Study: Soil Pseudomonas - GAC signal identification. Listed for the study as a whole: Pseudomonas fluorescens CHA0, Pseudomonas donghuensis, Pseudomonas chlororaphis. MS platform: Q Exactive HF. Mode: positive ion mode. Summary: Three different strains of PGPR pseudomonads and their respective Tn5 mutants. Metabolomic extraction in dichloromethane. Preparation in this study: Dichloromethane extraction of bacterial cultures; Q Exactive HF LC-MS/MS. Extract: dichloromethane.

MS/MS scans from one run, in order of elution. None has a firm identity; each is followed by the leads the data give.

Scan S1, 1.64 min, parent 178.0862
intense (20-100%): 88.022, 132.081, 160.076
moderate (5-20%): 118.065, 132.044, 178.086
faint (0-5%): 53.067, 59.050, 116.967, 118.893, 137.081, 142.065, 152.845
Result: Likely formula C10H11NO2 ([M+H]+, ion C10H12NO2+). (p = 0.87).
Annotated peaks: m/z 118.065 C8H8N+; m/z 132.044 C8H6NO+; m/z 132.081 C9H10N+; m/z 160.076 C10H10NO+; m/z 178.086 C10H12NO2+ (precursor)
Structure candidates for C10H11NO2 [M+H]+, most likely first: 3-(2-hydroxyethyl)-1,3-dihydroindol-2-one, O=C1Nc2ccccc2C1CCO: 0.09; 3-hydroxy-1,3,4,5-tetrahydro-1-benzazepin-2-one, O=C1Nc2ccccc2CCC1O: 0.08; 3a-Hydroxyfuroindoline, OC12CCOC1Nc1ccccc12: 0.04; CC1c2ccccc2NC(=O)C1O (in silico): 0.03; none of these: 0.76

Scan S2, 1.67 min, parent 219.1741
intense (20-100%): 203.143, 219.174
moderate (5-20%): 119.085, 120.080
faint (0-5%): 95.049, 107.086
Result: Small ions: 107.086 C8H11+, 95.049 C6H7O+.

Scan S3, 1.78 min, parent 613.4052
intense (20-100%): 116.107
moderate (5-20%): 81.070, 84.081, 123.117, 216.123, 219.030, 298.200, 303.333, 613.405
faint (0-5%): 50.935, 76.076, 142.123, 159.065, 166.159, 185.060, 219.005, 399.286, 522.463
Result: Likely formula C32H56N2O9 ([M+H]+, ion C32H57N2O9+). (p = 0.75).
Annotated peaks: m/z 81.070 C6H9+; m/z 84.081 C5H10N+; m/z 116.107 C6H14NO+; m/z 123.117 C9H15+; m/z 159.065 C7H11O4+; m/z 216.123 C10H18NO4+; m/z 219.030 C11H7O5+; m/z 613.405 C32H57N2O9+ (precursor)

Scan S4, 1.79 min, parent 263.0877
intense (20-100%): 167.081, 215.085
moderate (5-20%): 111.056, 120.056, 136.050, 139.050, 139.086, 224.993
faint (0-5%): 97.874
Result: Tentatively 3,6-bis(2-methylsulfanylethyl)piperazine-2,5-dione, CSCCC1NC(=O)C(CCSC)NC1=O or a related isomer (C10H18N2O2S2, [M+H]+). Class: Carboxylic acids and derivatives. (p = 0.68).
Annotated peaks: m/z 111.056 C5H7N2O+; m/z 139.050 C6H7N2O2+; m/z 139.086 C7H11N2O+; m/z 167.081 C8H11N2O2+; m/z 215.085 C9H15N2O2S+
Structure candidates for C10H18N2O2S2 [M+H]+, most likely first: 3,6-bis(2-methylsulfanylethyl)piperazine-2,5-dione, CSCCC1NC(=O)C(CCSC)NC1=O: 0.68; none of these: 0.32

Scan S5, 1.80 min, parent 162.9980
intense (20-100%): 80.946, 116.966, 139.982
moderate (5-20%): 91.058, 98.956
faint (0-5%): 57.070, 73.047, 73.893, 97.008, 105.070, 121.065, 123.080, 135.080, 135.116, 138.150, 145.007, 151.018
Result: Likely inorganic or metal-containing ion. (p = 0.80)

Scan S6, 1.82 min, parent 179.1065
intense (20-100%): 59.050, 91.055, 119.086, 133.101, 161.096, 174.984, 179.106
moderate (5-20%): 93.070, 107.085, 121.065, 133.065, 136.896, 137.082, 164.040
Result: Likely formula C11H14O2 ([M+H]+, ion C11H15O2+). (p = 0.90).
Annotated peaks: m/z 59.050 C3H7O+; m/z 91.055 C7H7+; m/z 93.070 C7H9+; m/z 107.085 C8H11+; m/z 119.086 C9H11+; m/z 121.065 C8H9O+; m/z 133.065 C9H9O+; m/z 133.101 C10H13+; m/z 161.096 C11H13O+; m/z 179.106 C11H15O2+ (precursor)
Structure candidates for C11H14O2 [M+H]+, most likely first: 1-[4-(2-hydroxypropan-2-yl)phenyl]ethanone, CC(=O)c1ccc(C(C)(C)O)cc1: 0.10; 1-[3-(2-hydroxypropan-2-yl)phenyl]ethanone, CC(=O)c1cccc(C(C)(C)O)c1: 0.03; none of these: 0.87

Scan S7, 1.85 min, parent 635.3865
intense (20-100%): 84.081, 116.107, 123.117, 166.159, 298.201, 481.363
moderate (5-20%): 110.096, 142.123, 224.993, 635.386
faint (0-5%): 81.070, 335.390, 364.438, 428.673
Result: Likely formula C32H56N2O9 ([M+Na]+, ion C32H56N2NaO9+). This ion alone may not settle the call. (p = 0.71).
Annotated peaks: m/z 81.070 C6H9+; m/z 84.081 C5H10N+; m/z 110.096 C7H12N+; m/z 116.107 C6H14NO+; m/z 123.117 C9H15+; m/z 142.123 C8H16NO+; m/z 166.159 C11H20N+; m/z 298.201 C16H28NO4+; m/z 481.363 C25H50N2NaO5+; m/z 635.386 C32H56N2NaO9+ (precursor)

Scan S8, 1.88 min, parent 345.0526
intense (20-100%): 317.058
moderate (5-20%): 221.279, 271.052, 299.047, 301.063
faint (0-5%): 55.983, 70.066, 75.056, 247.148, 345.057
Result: Precursor loses CO to 317.058, CO2 to 301.063, CH2O2 to 299.047. Ranked ion formulas (unconfirmed): C18H14ClO5+ (score 0.28, explains 68%).

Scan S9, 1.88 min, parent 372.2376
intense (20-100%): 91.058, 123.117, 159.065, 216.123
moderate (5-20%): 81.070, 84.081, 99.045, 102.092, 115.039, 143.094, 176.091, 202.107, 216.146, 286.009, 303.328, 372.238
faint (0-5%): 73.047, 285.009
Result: Ranked ion formulas (unconfirmed): C19H34NO6+ (score 0.75, explains 63%). If C19H34NO6+: fragment formulas: 216.123 C10H18NO4+, 202.107 C9H16NO4+, 176.091 C7H14NO4+, 159.065 C7H11O4+, 123.117 C9H15+, 115.039 C5H7O3+, 99.045 C5H7O2+, 81.070 C6H9+.

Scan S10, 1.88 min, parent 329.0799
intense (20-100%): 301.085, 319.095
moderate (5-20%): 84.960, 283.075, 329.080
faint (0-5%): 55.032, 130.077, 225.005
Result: Best ion formula, uncertain: C21H13O4+. (p = 0.63).
Annotated peaks: m/z 283.075 C20H11O2+; m/z 301.085 C20H13O3+; m/z 329.080 C21H13O4+ (precursor)

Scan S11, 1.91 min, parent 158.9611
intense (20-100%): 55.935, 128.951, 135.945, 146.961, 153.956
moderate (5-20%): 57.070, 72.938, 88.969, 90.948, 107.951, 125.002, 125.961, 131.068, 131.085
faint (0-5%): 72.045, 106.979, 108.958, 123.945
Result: Likely inorganic or metal-containing ion. (p = 0.80)

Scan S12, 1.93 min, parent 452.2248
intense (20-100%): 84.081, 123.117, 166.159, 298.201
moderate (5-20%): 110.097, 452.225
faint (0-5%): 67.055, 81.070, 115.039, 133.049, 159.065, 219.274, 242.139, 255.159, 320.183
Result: Tentatively COC(=O)CCC(=O)OCCN1C(C)(C)CC(OC(=O)CCC(=O)OC)CC1(C)C or a related isomer (C21H35NO8, [M+Na]+). (p = 0.51).
Annotated peaks: m/z 81.070 C6H9+; m/z 84.081 C5H10N+; m/z 110.097 C7H12N+; m/z 115.039 C5H7O3+; m/z 123.117 C9H15+; m/z 166.159 C11H20N+; m/z 452.225 C21H35NNaO8+ (precursor)
Structure candidates for C21H35NO8 [M+Na]+, most likely first: COC(=O)CCC(=O)OCCN1C(C)(C)CC(OC(=O)CCC(=O)OC)CC1(C)C: 0.38; none of these: 0.62

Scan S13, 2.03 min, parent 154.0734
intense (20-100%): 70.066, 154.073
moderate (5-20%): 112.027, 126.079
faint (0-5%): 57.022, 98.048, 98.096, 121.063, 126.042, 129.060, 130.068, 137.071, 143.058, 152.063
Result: Precursor loses CO to 126.079, C3H6 to 112.027.

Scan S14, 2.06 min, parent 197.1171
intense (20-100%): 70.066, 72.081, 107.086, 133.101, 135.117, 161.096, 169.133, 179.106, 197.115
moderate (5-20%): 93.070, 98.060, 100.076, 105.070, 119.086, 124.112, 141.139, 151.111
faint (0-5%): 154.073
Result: Precursor loses H2O to 179.106, 2 H2O to 161.096, CH2O2 + H2O to 133.101. Small ions: 135.117 C10H15+, 133.101 C10H13+, 124.112 C8H14N+, 119.086 C9H11+, 107.086 C8H11+, 105.070 C8H9+, 93.070 C7H9+, 72.081 C4H10N+.

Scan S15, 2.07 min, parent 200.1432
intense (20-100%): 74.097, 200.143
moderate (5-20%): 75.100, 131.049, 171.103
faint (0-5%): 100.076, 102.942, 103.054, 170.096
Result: Small ions: 103.054 C8H7+, 74.097 C4H12N+.

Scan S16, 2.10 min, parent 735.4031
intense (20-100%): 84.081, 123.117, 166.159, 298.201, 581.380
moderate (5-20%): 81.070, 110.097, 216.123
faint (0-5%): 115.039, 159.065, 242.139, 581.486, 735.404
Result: Small ions: 166.159 C11H20N+, 123.117 C9H15+, 110.097 C7H12N+, 84.081 C5H10N+, 81.070 C6H9+.

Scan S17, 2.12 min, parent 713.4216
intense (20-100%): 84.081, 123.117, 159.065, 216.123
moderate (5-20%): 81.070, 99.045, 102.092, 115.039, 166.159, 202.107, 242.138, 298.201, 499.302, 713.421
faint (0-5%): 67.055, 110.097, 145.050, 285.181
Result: Best ion formula, uncertain: C36H61N2O12+. (p = 0.67).
Annotated peaks: m/z 81.070 C6H9+; m/z 84.081 C5H10N+; m/z 99.045 C5H7O2+; m/z 102.092 C5H12NO+; m/z 115.039 C5H7O3+; m/z 123.117 C9H15+; m/z 159.065 C7H11O4+; m/z 166.159 C11H20N+; m/z 202.107 C9H16NO4+; m/z 216.123 C10H18NO4+; m/z 242.138 C12H20NO4+; m/z 499.302 C25H43N2O8+; m/z 713.421 C36H61N2O12+ (precursor)

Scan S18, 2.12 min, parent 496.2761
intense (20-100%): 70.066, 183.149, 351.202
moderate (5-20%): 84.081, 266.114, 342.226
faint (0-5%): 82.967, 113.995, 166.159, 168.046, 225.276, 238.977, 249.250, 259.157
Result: Likely formula C23H37N5O7 ([M+H]+, ion C23H38N5O7+). Class: Polypeptides. (p = 0.89).
Annotated peaks: m/z 70.066 C4H8N+; m/z 84.081 C5H10N+; m/z 166.159 C11H20N+; m/z 183.149 C10H19N2O+; m/z 266.114 C12H16N3O4+; m/z 342.226 C16H30N4O4+•
Structure candidates for C23H37N5O7 [M+H]+, most likely first: CCC(C)C(NC(=O)C1CCCN1C(=O)CNC(=O)C1CCC(=O)N1)C(=O)NC(C(=O)O)C(C)C (in silico): 0.08; CC(C)CC(NC(=O)C1CCCN1C(=O)CNC(=O)C1CCC(=O)N1)C(=O)NC(C(=O)O)C(C)C (in silico): 0.06; none of these: 0.86

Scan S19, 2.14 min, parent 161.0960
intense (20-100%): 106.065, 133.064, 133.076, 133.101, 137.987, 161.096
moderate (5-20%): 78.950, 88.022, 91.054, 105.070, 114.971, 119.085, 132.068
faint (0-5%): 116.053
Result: Ion formula C11H13O+; adduct and structure open. May be an in-source fragment.

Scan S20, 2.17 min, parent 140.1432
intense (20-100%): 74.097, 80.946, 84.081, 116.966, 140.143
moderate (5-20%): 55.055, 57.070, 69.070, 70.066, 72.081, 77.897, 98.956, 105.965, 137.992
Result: Ion formula C9H18N+; adduct and structure open. Class: Organonitrogen compounds. (p = 0.95).
Annotated peaks: m/z 55.055 C4H7+; m/z 57.070 C4H9+; m/z 69.070 C5H9+; m/z 70.066 C4H8N+; m/z 72.081 C4H10N+; m/z 74.097 C4H12N+; m/z 84.081 C5H10N+; m/z 140.143 C9H18N+ (precursor)

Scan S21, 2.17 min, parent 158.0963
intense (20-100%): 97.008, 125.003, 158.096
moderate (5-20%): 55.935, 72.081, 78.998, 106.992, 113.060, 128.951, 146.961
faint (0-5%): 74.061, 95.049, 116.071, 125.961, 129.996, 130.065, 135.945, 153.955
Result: Not annotated.

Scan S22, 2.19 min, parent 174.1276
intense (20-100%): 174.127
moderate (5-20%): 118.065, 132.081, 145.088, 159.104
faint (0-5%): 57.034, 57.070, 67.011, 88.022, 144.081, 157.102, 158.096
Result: Likely 2,2,4-Trimethyl-1,2-dihydroquinoline, CC1=CC(C)(C)Nc2ccccc21 (C12H15N, [M+H]+). A better scan would help confirm this. (p = 0.71).
Annotated peaks: m/z 57.070 C4H9+; m/z 118.065 C8H8N+; m/z 132.081 C9H10N+; m/z 144.081 C10H10N+; m/z 145.088 C10H11N+•; m/z 157.102 C12H13+; m/z 158.096 C11H12N+; m/z 159.104 C11H13N+•; m/z 174.127 C12H16N+ (precursor)
Structure candidates for C12H15N [M+H]+, most likely first: 2,2,4-Trimethyl-1,2-dihydroquinoline, CC1=CC(C)(C)Nc2ccccc21: 0.71; none of these: 0.29

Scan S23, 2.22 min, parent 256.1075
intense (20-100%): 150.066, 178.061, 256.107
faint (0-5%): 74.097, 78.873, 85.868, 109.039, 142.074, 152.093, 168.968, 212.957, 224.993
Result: Likely formula C14H13N3O2 ([M+H]+, ion C14H14N3O2+). A better scan would help confirm this. (p = 0.75).
Annotated peaks: m/z 150.066 C7H8N3O+; m/z 178.061 C8H8N3O2+; m/z 256.107 C14H14N3O2+ (precursor)
Structure candidates for C14H13N3O2 [M+H]+, most likely first: Cc1c(O)n2ncc(Cc3ccccc3)c2[nH]c1=O: 0.11; none of these: 0.89

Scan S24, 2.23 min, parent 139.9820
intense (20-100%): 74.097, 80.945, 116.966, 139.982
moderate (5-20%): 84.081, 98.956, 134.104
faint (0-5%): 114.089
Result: Likely inorganic or metal-containing ion. (p = 0.80)

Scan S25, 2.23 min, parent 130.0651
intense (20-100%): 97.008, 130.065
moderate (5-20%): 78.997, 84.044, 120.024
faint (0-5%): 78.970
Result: Ion formula C9H8N+; adduct and structure open.
